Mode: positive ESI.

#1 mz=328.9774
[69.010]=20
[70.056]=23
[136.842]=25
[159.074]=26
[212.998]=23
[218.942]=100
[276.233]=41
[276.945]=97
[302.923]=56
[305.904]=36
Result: Likely inorganic or metal-containing ion. A better scan would help confirm this. Retention time: 818 s. CE 35.

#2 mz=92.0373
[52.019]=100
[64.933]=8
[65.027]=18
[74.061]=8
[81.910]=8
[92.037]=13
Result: Mass differences fit HCN to 65.027. No confident formula. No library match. Retention time: 819 s. CE 35.

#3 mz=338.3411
[57.071]=18 "C4H9+"
[69.071]=34 "C5H9+"
[71.086]=16 "C5H11+"
[81.070]=18 "C6H9+"
[83.086]=36 "C6H11+"
[95.086]=17 "C7H11+"
[97.102]=29 "C7H13+"
[303.304]=17
[321.315]=24 "C22H41O+ (loss of NH3)"
[338.341]=100 "precursor"
Result: Likely the lipid FA 22:1 amide (C22H43NO, [M+H]+). Retention time: 821 s. CE 35.

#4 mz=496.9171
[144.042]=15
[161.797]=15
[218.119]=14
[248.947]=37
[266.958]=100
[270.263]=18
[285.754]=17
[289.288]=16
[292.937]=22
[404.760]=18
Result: Likely inorganic or metal-containing ion. Retention time: 822 s. CE 35.

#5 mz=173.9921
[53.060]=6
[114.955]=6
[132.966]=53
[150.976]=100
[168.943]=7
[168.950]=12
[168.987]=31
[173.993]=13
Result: Likely inorganic or metal-containing ion. Retention time: 823 s. CE 35.

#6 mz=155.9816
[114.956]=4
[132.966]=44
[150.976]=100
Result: Likely inorganic or metal-containing ion. Retention time: 824 s. CE 35.

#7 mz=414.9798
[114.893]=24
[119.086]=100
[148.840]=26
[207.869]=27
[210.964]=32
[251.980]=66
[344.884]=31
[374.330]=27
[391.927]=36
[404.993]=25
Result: Likely inorganic or metal-containing ion. Retention time: 826 s. CE 35.

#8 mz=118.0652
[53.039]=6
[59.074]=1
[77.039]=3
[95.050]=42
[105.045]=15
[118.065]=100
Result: Ion formula probably C8H8N+. Retention time: 826 s. CE 35.

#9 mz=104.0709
[51.002]=10
[57.034]=23 "C3H5O+ (loss of CH5NO)"
[58.066]=74 "C3H8N+ (loss of CH2O2)"
[60.082]=71 "C3H10N+ (loss of CO2)"
[62.930]=16
[78.112]=11
[81.015]=13
[86.061]=100 "C4H8NO+ (loss of H2O)"
[104.071]=94 "precursor"
Result: Likely 3-aminoisobutanoic acid, CC(CN)C(=O)O (C4H9NO2, [M+H]+). Retention time: 828 s. CE 35.
Candidates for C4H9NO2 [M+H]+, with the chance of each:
3-aminoisobutanoic acid, CC(CN)C(=O)O (0.75)
not listed (0.25)

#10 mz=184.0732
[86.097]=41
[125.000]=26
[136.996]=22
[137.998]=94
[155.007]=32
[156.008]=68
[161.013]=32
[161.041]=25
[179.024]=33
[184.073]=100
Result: The ion is C5H15NO4P+. A better scan would help confirm this. Some main peaks are unassigned, so the spectrum may be mixed. The spectrum may be mixed. Retention time: 830 s. CE 35.

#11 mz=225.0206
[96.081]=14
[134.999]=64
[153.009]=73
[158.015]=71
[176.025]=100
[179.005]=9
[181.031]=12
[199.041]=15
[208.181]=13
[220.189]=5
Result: Mass differences fit CO2 to 181.031. No confident formula. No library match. Retention time: 831 s. CE 35.

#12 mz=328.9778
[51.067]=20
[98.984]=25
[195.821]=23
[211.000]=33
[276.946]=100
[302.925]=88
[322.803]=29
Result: Likely inorganic or metal-containing ion. Retention time: 832 s. CE 35.

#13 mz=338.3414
[57.071]=21 "C4H9+"
[69.071]=36 "C5H9+"
[71.086]=17 "C5H11+"
[81.070]=18 "C6H9+"
[83.086]=33 "C6H11+"
[95.086]=16 "C7H11+"
[97.102]=29 "C7H13+"
[288.939]=14
[321.315]=26
[338.341]=100 "precursor"
Result: Likely formula C22H43NO ([M+H]+, ion C22H44NO+). Likely class: Fatty Acyls. Retention time: 832 s. CE 35.

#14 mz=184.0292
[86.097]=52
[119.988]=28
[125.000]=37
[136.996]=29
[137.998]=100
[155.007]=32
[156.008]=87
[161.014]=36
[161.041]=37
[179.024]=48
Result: Likely iron adduct ion: FeC6H12N2O+. The spectrum may be mixed. Retention time: 833 s. CE 35.

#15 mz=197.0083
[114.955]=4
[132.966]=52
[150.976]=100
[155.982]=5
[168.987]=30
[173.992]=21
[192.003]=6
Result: Likely inorganic or metal-containing ion. Retention time: 834 s. CE 35.

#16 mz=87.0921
[53.039]=3
[70.066]=100 "C4H8N+ (loss of NH3)"
[87.092]=21 "precursor"
Result: Likely formula C4H10N2 ([M+H]+, ion C4H11N2+). Retention time: 834 s. CE 35.
Candidates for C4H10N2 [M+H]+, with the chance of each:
2-methylprop-1-ene-1,1-diamine, CC(C)=C(N)N (0.11)
1-imino-2-methylpropan-2-amine, CC(C)(N)C=N (0.04)
but-3-ene-1,1-diamine, C=CCC(N)N (0.04)
2-(methylideneamino)propan-2-amine, C=NC(C)(C)N (0.04)
pyrrolidin-3-amine, NC1CCNC1 (0.03)
not listed (0.74)

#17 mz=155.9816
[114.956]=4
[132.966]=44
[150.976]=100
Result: Likely inorganic or metal-containing ion. Retention time: 835 s. CE 35.

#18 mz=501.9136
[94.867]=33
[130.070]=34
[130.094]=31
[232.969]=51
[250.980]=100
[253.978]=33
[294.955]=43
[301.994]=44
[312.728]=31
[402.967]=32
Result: Likely inorganic or metal-containing ion. Retention time: 835 s. CE 35.

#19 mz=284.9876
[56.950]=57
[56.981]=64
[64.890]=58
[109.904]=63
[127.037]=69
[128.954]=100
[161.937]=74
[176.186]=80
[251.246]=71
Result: Likely inorganic or metal-containing ion. Retention time: 837 s. CE 35.

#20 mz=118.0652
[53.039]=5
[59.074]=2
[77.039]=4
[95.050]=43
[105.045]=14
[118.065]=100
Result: Ion formula probably C8H8N+. Retention time: 838 s. CE 35.

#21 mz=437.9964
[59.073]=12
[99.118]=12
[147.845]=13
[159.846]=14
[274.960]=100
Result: Likely inorganic or metal-containing ion. Retention time: 840 s. CE 35.

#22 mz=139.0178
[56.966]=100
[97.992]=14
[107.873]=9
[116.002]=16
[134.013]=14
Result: Likely inorganic or metal-containing ion. A better scan would help confirm this. Retention time: 842 s. CE 35.

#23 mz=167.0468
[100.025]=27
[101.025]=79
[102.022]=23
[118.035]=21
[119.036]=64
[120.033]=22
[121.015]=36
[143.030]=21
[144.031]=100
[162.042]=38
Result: No confident formula. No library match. The spectrum may be mixed. Retention time: 843 s. CE 35.

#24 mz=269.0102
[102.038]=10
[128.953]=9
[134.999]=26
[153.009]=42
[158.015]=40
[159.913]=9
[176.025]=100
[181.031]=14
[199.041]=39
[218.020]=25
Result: Likely metal adduct ion. Retention time: 844 s. CE 35.

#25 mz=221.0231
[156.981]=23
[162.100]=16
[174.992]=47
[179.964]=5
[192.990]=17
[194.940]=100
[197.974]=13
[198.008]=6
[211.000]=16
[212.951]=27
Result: Likely inorganic or metal-containing ion. Retention time: 844 s. CE 35.

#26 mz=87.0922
[53.039]=4
[70.066]=100 "C4H8N+ (loss of NH3)"
[87.092]=23 "precursor"
Result: Likely formula C4H10N2 ([M+H]+, ion C4H11N2+). Retention time: 845 s. CE 35.
Candidates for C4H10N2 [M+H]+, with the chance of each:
2-methylprop-1-ene-1,1-diamine, CC(C)=C(N)N (0.11)
1-imino-2-methylpropan-2-amine, CC(C)(N)C=N (0.04)
but-3-ene-1,1-diamine, C=CCC(N)N (0.04)
2-(methylideneamino)propan-2-amine, C=NC(C)(C)N (0.04)
pyrrolidin-3-amine, NC1CCNC1 (0.03)
not listed (0.74)

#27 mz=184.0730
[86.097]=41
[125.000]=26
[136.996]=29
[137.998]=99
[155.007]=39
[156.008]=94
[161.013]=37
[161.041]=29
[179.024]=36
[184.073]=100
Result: The ion is C5H15NO4P+. A better scan would help confirm this. Some main peaks are unassigned, so the spectrum may be mixed. The spectrum may be mixed. Retention time: 846 s. CE 35.

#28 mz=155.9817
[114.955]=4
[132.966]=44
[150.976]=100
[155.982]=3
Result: Likely inorganic or metal-containing ion. Retention time: 846 s. CE 35.

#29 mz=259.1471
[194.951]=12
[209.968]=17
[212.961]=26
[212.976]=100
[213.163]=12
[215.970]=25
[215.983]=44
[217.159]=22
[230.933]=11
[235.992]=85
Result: Likely inorganic or metal-containing ion. A better scan would help confirm this. Retention time: 848 s. CE 35.

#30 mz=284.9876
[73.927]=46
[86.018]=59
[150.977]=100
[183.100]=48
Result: Likely inorganic or metal-containing ion. A better scan would help confirm this. Retention time: 848 s. CE 35.

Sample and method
Instrument: Q Exactive
This injection: setting: Puget Sound seawater, 8 m depth, summer; treatment: 13C7,15N-labelled homarine; latitude and longitude as deposited: 48.15 N, 123.01 W; dose: 90 nM; method: HILIC positive mode DDA; material: marine particulate matter on filter; time: 0 hours
Title: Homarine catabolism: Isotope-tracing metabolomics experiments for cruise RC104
